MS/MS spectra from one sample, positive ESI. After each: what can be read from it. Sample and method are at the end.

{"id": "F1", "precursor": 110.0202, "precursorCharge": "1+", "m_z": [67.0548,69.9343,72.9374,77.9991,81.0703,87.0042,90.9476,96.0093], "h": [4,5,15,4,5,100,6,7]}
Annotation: Reads as magnesium adduct ion (MgC2H4N3O+). This scan alone may not settle the call. RT = 11 s

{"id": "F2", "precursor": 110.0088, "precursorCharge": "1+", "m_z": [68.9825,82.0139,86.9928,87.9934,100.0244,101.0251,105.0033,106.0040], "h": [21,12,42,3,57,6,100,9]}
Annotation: Reads as magnesium adduct ion (MgC3H4NO2+). RT = 13 s

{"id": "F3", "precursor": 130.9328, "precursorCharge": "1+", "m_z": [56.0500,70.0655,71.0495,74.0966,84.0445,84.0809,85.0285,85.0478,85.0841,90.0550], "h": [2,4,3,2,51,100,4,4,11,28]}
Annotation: Reads as inorganic or metal-containing ion. This scan alone may not settle the call. RT = 14 s

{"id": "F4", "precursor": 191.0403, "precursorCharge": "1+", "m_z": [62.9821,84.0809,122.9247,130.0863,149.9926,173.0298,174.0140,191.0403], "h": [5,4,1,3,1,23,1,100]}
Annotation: Precursor loses H2O to 173.0298. No confident formula. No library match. RT = 16 s

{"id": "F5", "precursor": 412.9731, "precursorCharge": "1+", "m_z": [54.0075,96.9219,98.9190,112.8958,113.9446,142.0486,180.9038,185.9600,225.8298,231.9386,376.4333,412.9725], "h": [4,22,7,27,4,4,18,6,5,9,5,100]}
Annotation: Reads as inorganic or metal-containing ion. RT = 18 s

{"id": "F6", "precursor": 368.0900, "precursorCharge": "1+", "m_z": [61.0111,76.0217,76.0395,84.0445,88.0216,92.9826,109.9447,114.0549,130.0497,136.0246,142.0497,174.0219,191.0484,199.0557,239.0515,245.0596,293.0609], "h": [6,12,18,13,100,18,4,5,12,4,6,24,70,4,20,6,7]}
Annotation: Tentative formulas, best first: C16H19FN3O2S2+ 0.78. The first would be C16H18FN3O2S2 as [M+H]+. Under C16H19FN3O2S2+: assigned ions: 199.0557 C13H8FO+, 114.0549 C5H8NO2+, 92.9826 C2H5S2+, 88.0216 C3H6NS+, 84.0445 C4H6NO+, 76.0395 C2H6NO2+, 76.0217 C2H6NS+, 61.0111 C2H5S+. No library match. RT = 38 s

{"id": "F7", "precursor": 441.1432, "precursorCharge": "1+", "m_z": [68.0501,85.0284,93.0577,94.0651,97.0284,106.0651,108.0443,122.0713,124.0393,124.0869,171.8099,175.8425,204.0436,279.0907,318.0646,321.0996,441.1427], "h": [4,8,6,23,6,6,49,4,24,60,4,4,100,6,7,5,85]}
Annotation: Likely Cc1cc(C)nc(NS(=O)(=O)c2ccc(NC3OC(CO)C(O)C(O)C3O)cc2)n1 (C18H24N4O7S, [M+H]+). RT = 56 s.
Peaks:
- 441.1427 = C18H25N4O7S+ precursor
- 321.0996 = C13H21O7S+
- 318.0646 = C12H16NO7S+
- 279.0907 = C12H15N4O2S+
- 124.0869 = C6H10N3+
- 124.0393 = C6H6NO2+
- 122.0713 = C6H8N3+
- 108.0443 = C6H6NO+
- 106.0651 = C7H8N+
- 97.0284 = C5H5O2+
- 94.0651 = C6H8N+
- 85.0284 = C4H5O2+
Candidates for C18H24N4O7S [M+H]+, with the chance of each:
- Cc1cc(C)nc(NS(=O)(=O)c2ccc(NC3OC(CO)C(O)C(O)C3O)cc2)n1, p=71%
- none of these, p=29%

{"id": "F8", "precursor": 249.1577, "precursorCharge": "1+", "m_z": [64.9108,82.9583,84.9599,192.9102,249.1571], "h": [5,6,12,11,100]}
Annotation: Ion formula C12H22N2NaO2+; adduct and structure open. Another ion of the same compound would help confirm this. RT = 74 s

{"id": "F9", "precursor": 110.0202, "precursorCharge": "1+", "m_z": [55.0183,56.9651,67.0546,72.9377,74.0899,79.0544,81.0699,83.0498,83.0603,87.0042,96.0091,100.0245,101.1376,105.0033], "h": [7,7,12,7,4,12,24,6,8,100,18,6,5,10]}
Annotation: Reads as magnesium adduct ion (MgC2H4N3O+). This scan alone may not settle the call. RT = 76 s

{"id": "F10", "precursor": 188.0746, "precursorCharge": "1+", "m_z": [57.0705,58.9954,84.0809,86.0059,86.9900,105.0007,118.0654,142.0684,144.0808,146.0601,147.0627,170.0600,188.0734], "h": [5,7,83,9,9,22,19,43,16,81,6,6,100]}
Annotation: Likely formula C8H13NO2S ([M+H]+, ion C8H14NO2S+). RT = 96 s.
Peaks:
- 188.0734 = C8H14NO2S+ precursor
- 142.0684 = C7H12NS+ (CH2O2 lost)
- 118.0654 = C8H8N+ (H6O2S lost)
- 105.0007 = C3H5O2S+ (C5H9N lost)
- 86.9900 = C3H3OS+
- 86.0059 = C3H4NS+
- 84.0809 = C5H10N+
- 58.9954 = C2H3S+
- 57.0705 = C4H9+
Candidates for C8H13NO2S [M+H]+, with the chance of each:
- CCCCC1=NC(C(=O)O)CS1 (in silico), p=14%
- CC(C)CC1=NC(C(=O)O)CS1, p=12%
- 2-butan-2-yl-4,5-dihydro-1,3-thiazole-4-carboxylic acid, CCC(C)C1=NC(C(=O)O)CS1, p=9%
- none of these, p=65%

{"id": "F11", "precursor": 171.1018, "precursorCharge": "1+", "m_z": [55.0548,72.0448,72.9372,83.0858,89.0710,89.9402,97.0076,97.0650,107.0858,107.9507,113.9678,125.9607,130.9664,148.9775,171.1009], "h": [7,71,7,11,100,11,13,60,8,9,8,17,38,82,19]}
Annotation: Ion formula probably C9H15O3+. Another ion of the same compound would help confirm this. Some main peaks are unassigned, so the spectrum may be mixed. RT = 132 s

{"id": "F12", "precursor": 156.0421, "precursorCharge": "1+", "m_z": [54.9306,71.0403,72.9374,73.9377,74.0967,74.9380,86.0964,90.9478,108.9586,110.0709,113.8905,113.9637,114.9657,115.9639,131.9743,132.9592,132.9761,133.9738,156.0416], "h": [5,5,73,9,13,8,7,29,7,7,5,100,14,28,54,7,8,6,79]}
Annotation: No confident formula. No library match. RT = 143 s

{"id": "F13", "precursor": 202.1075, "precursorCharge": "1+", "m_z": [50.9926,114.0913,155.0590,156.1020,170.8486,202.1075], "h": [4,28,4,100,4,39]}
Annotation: Likely formula C9H15NO4 ([M+H]+, ion C9H16NO4+). RT = 147 s.
Peaks:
- 202.1075 = C9H16NO4+ precursor
- 156.1020 = C8H14NO2+ (CH2O2 lost)
- 114.0913 = C6H12NO+ (C3H4O3 lost)

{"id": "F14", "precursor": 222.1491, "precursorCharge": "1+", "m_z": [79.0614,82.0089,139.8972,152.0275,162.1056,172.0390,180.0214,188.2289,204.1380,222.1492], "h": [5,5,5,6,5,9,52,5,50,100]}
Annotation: Ion formula C13H20NO2+; adduct and structure open. This scan alone may not settle the call. RT = 149 s

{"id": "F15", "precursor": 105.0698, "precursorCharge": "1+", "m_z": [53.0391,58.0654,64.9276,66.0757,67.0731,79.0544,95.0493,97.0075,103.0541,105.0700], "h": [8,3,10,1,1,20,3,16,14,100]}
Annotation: Ion formula C8H9+; adduct and structure open. May be an in-source fragment. RT = 171 s

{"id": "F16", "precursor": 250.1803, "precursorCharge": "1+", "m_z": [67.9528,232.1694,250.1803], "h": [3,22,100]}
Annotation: Ion formula C15H24NO2+; adduct and structure open. This scan alone may not settle the call. RT = 186 s.
Peaks:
- 250.1803 = C15H24NO2+ precursor
- 232.1694 = C15H22NO+ (H2O lost)

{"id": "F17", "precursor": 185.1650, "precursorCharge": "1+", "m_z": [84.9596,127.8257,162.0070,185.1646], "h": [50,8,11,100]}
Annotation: Ion formula probably C10H21N2O+. This scan alone may not settle the call. RT = 193 s

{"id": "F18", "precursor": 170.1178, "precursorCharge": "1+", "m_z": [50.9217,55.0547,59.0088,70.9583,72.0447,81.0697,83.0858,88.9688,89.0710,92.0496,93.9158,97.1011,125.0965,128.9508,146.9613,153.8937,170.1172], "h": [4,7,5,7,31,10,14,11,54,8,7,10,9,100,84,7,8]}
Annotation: Ion formula C9H16NO2+; adduct and structure open. Some main peaks are unassigned, so the spectrum may be mixed. RT = 203 s

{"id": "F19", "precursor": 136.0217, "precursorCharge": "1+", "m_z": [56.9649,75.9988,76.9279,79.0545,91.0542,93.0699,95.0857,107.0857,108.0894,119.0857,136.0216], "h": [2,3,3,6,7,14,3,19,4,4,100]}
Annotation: No confident formula. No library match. RT = 214 s

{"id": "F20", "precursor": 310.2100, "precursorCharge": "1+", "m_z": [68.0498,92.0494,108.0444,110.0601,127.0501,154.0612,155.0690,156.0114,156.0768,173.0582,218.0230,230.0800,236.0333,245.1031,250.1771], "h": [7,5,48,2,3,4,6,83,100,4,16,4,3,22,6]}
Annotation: Fragments with one fitting formula: 108.0444 C6H6NO+, 92.0494 C6H6N+, 68.0498 C4H6N+. No confident formula. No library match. RT = 220 s

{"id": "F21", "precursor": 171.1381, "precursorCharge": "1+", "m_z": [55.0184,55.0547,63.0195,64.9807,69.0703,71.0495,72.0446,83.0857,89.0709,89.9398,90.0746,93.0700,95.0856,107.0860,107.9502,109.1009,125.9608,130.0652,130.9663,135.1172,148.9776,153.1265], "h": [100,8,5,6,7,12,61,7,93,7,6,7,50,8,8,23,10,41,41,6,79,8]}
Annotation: Likely formula C10H18O2 ([M+H]+, ion C10H19O2+). Some main peaks are unassigned, so the spectrum may be mixed. RT = 225 s

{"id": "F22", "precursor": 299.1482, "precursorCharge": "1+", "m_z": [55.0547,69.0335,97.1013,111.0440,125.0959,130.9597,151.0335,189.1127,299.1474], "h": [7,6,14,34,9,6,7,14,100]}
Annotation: Fragments with one fitting formula: 125.0959 C8H13O+, 111.0440 C6H7O2+, 97.1013 C7H13+, 69.0335 C4H5O+, 55.0547 C4H7+. Tentative formulas, best first: C15H23O6+ 0.42. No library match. RT = 232 s

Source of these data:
Species: Mus musculus
MS platform: Q Exactive
Strain: C57BL/6N
Treatment: vehicle (borate-buffered saline)
Method: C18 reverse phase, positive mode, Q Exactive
Setting: normal light:dark cycle
Social defeat: yes
Time: day 64
Material: blood plasma
Latitude and longitude as deposited: 40.10 N, 107.25 W
Project: ONR Primary - plasma
Tags: GNPS, sleep, metabolomics
